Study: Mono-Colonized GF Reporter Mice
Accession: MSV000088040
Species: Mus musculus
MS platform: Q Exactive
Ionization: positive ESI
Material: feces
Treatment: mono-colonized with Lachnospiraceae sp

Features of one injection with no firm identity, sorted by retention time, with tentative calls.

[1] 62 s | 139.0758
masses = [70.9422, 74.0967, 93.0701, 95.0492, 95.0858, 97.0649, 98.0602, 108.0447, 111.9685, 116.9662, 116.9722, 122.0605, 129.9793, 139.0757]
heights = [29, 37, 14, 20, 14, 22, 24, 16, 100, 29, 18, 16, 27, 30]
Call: Neutral losses: C2H2O to 97.0649, CO2 to 95.0858, CH2O2 to 93.0701. By mass alone: 108.0447 C6H6NO+, 98.0602 C5H8NO+, 97.0649 C6H9O+, 95.0858 C7H11+, 95.0492 C6H7O+, 93.0701 C7H9+, 74.0967 C4H12N+. No confident formula. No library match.

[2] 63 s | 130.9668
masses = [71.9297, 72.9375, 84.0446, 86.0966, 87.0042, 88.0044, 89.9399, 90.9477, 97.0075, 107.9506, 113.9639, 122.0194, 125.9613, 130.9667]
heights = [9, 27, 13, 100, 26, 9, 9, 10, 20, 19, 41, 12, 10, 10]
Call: Likely iron adduct ion: FeC2H5NO2+.

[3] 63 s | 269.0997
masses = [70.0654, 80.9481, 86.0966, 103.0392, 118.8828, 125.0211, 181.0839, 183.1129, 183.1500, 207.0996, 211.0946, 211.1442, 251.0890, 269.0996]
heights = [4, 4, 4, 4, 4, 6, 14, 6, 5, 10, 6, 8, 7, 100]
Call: Neutral losses: H2O to 251.0890. By mass alone: 103.0392 C4H7O3+, 86.0966 C5H12N+, 70.0654 C4H8N+. No confident formula. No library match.

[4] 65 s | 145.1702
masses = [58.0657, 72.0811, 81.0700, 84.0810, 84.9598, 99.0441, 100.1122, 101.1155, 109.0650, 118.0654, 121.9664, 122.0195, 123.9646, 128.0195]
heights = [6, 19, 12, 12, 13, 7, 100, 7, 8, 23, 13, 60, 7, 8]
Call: Ion C8H21N2+, likely [M+H]+ of C8H20N2; structure open. Some main peaks are unassigned, so the spectrum may be mixed.

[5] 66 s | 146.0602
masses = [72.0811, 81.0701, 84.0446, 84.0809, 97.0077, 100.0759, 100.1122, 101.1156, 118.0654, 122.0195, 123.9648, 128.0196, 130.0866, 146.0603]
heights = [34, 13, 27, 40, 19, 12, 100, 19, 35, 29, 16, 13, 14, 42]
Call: Tentative composition C9H8NO+. A better scan would help confirm this. Some main peaks are unassigned, so the spectrum may be mixed.

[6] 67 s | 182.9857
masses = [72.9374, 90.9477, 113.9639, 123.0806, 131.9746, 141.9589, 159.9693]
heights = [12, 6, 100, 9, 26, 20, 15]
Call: Likely inorganic or metal-containing ion.

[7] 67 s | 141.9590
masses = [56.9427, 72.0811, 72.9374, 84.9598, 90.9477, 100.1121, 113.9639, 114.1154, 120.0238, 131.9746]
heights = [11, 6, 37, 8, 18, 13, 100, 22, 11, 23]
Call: Likely inorganic or metal-containing ion.

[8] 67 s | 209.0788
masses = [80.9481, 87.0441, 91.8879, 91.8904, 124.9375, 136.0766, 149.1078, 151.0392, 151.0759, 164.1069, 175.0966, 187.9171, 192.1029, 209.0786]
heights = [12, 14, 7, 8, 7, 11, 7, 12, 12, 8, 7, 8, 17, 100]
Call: Tentative composition C9H14NaO4+. A better scan would help confirm this.

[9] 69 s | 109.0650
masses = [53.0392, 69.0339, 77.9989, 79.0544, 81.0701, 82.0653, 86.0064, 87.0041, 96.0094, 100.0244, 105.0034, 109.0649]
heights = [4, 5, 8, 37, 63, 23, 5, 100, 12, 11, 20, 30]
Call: The ion is C7H9O+. Another ion of the same compound would help confirm this. Some main peaks are unassigned, so the spectrum may be mixed.

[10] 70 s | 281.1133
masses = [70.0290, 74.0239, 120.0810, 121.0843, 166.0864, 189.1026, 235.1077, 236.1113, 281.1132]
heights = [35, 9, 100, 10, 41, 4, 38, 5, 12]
label = ["C3H4NO+", "C2H4NO2+", "C8H10N+", "", "C9H12NO2+", "C11H13N2O+", "C12H15N2O3+", "", "C13H17N2O5+ precursor"]
Call: [M+H]+ of C13H16N2O5; best candidate, uncertain: beta-aspartyl-phenylalanine, NC(CC(=O)NC(Cc1ccccc1)C(=O)O)C(=O)O.
Possible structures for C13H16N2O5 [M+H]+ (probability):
  62% beta-aspartyl-phenylalanine, NC(CC(=O)NC(Cc1ccccc1)C(=O)O)C(=O)O
  5% Asp-Phe, NC(CC(=O)O)C(=O)NC(Cc1ccccc1)C(=O)O
  33% none of these

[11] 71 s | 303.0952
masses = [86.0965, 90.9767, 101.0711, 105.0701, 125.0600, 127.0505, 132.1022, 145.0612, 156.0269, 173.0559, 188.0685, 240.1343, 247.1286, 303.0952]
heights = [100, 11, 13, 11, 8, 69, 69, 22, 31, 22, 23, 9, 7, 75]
label = ["C5H12N+", "", "C4H9N2O+", "C8H9+", "C7H9O2+", "C5H7N2O2+", "", "C5H9N2O3+", "C4H7NNaO4+", "C6H9N2O4+", "C9H11NNaO2+", "", "", "C13H16N2NaO5+ precursor"]
Call: Tentatively Asp-Phe, NC(CC(=O)O)C(=O)NC(Cc1ccccc1)C(=O)O or a related isomer (C13H16N2O5, [M+Na]+). Class: Carboxylic acids and derivatives.
Possible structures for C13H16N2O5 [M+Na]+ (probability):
  64% Asp-Phe, NC(CC(=O)O)C(=O)NC(Cc1ccccc1)C(=O)O
  4% H-phe-asp-oh, NC(Cc1ccccc1)C(=O)NC(CC(=O)O)C(=O)O
  32% none of these

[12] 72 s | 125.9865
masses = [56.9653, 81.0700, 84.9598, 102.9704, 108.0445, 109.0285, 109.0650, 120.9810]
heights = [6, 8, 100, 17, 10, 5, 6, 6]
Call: Likely calcium adduct ion: CaC3H4NO2+.

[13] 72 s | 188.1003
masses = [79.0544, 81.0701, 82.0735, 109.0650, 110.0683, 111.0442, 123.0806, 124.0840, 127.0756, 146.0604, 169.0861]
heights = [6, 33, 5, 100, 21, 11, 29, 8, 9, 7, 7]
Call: Ion C9H15O4+, likely [M+H]+ of C9H14O4; structure open. The selected precursor is its M+1 isotope peak.

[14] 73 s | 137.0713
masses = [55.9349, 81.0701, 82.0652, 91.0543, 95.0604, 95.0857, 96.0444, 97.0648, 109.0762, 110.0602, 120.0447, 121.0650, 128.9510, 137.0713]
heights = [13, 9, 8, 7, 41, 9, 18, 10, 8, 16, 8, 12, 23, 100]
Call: The ion is C7H9N2O+.

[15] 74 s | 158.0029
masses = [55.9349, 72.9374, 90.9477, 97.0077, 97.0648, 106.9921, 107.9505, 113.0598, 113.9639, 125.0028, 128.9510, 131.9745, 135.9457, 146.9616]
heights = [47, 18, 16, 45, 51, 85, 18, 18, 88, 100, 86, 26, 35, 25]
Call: Likely iron adduct ion: FeC5H10O2+.

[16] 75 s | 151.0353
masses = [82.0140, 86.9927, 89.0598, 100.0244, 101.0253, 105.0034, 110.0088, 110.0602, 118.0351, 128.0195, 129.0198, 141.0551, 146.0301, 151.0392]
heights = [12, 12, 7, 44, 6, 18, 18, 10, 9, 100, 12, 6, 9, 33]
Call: Likely magnesium adduct ion: MgC5H7N2O2+.

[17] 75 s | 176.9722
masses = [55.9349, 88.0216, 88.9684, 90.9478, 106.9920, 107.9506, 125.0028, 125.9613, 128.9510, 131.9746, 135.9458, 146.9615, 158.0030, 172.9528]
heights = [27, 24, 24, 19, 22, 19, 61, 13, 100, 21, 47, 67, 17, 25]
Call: Likely inorganic or metal-containing ion.

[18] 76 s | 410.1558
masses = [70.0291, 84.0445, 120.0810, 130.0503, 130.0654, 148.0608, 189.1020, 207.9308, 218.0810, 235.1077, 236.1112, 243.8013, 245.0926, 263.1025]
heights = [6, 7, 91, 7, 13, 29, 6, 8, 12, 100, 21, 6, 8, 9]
label = ["C3H4NO+", "C4H6NO+", "C8H10N+", "C5H8NO3+", "C9H8N+", "C5H10NO4+", "C11H13N2O+", "", "C12H12NO3+", "C12H15N2O3+", "", "", "C13H13N2O3+", "C13H15N2O4+"]
Call: Tentatively Asp-Phe-Glu, NC(CC(=O)O)C(=O)NC(Cc1ccccc1)C(=O)NC(CCC(=O)O)C(=O)O or a related isomer (C18H23N3O8, [M+H]+).
Possible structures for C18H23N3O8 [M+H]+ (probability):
  62% Asp-Phe-Glu, NC(CC(=O)O)C(=O)NC(Cc1ccccc1)C(=O)NC(CCC(=O)O)C(=O)O
  8% Phe-Asp-Glu, NC(Cc1ccccc1)C(=O)NC(CC(=O)O)C(=O)NC(CCC(=O)O)C(=O)O
  30% none of these

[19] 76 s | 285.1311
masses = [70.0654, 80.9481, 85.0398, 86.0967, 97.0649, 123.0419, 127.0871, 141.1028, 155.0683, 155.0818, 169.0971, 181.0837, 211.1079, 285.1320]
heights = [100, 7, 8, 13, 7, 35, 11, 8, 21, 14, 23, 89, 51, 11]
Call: By mass alone: 169.0971 C8H13N2O2+, 155.0818 C7H11N2O2+, 141.1028 C7H13N2O+, 127.0871 C6H11N2O+, 97.0649 C6H9O+, 86.0967 C5H12N+, 85.0398 C3H5N2O+, 70.0654 C4H8N+. Tentative formulas, best first: C10H17N6O4+ (score 0.22, explains 79%). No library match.

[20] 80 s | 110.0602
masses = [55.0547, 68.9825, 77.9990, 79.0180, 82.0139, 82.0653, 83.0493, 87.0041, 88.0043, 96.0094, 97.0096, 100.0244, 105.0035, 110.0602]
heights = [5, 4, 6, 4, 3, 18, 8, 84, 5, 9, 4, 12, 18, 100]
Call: Tentative composition C6H8NO+. A better scan would help confirm this.

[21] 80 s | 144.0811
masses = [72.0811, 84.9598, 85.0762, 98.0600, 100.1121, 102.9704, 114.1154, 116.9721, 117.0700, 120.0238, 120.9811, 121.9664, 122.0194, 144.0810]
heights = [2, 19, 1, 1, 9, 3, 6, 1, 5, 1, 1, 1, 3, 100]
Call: Tentative composition C10H10N+. Another ion of the same compound would help confirm this.

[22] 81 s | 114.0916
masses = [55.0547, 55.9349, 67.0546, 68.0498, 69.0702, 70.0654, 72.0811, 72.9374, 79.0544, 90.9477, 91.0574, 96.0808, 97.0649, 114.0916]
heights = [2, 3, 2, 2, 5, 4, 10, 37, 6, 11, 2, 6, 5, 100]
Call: Ion C6H12NO+, likely [M+H]+ of C6H11NO; structure open.

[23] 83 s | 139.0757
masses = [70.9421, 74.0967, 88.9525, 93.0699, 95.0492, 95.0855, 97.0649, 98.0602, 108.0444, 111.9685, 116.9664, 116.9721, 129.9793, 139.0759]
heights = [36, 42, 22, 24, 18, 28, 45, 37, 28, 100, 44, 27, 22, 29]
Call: Neutral losses: C2H2O to 97.0649, CO2 to 95.0855, CH2O2 to 93.0699. By mass alone: 108.0444 C6H6NO+, 98.0602 C5H8NO+, 97.0649 C6H9O+, 95.0855 C7H11+, 95.0492 C6H7O+, 93.0699 C7H9+, 74.0967 C4H12N+. No confident formula. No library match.

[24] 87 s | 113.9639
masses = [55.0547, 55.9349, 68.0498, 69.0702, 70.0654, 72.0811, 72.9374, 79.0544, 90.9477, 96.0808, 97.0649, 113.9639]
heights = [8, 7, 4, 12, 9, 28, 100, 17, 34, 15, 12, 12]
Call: Likely iron adduct ion: FeC2H4NO+. A better scan would help confirm this.

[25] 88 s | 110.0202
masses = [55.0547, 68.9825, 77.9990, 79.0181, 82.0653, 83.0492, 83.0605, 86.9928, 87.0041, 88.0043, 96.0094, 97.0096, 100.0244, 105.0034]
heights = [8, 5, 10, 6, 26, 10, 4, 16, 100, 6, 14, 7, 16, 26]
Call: Likely magnesium adduct ion: MgC2H4N3O+.

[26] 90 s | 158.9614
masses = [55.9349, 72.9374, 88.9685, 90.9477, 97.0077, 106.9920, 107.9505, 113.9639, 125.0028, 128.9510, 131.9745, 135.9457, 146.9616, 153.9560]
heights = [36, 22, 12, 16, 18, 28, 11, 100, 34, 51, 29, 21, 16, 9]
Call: Likely inorganic or metal-containing ion.

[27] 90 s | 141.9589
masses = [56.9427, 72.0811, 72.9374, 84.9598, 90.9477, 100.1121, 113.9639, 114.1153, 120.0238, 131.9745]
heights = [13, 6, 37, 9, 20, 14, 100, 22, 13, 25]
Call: Likely inorganic or metal-containing ion.

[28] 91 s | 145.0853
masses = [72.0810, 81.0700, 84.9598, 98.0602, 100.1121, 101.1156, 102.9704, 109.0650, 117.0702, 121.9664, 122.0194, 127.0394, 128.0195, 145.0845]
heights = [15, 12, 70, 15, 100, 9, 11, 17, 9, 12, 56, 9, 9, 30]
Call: Tentative composition C7H13O3+. A better scan would help confirm this. Some main peaks are unassigned, so the spectrum may be mixed.

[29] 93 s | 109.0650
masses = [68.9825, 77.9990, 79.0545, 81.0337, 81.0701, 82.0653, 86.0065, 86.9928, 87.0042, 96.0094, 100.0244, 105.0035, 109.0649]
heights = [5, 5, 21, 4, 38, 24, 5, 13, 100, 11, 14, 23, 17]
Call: The ion is C7H9O+. Another ion of the same compound would help confirm this. Some main peaks are unassigned, so the spectrum may be mixed.
